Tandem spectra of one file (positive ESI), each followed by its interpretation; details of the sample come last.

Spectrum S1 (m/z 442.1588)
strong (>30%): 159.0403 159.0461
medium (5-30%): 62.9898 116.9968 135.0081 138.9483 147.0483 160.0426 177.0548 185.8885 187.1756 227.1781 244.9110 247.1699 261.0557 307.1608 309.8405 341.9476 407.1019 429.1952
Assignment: Candidate ion formulas, none certain: C21H29KN3O3S+ (73% of fragment height). The first would be C21H29N3O3S as [M+K]+. Assuming C21H29KN3O3S+: main product ions: 261.0557 C14H13O3S+, 227.1781 C17H23+, 177.0548 C10H9O3+, 159.0461 C7H11O2S+, 159.0403 C5H12KO3+, 147.0483 C6H11O2S+, 62.9898 CH3OS+. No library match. Observed at 24.9 min. Collision energy 15.

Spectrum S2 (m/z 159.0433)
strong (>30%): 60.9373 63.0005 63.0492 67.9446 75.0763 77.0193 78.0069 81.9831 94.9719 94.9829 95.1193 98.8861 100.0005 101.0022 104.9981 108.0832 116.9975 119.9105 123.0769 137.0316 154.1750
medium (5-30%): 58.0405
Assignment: Losses from the precursor: C3H6 to 116.9975. No formula scored well. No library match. Observed at 24.9 min. Collision energy 15.

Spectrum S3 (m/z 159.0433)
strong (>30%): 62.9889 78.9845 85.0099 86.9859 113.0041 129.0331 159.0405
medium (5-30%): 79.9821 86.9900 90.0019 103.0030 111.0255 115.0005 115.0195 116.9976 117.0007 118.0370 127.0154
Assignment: Losses from the precursor: CH2O to 129.0331. No formula scored well. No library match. Observed at 24.9 min. Collision energy 15.

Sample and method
Instrument: Waters SYNAPT G2-S
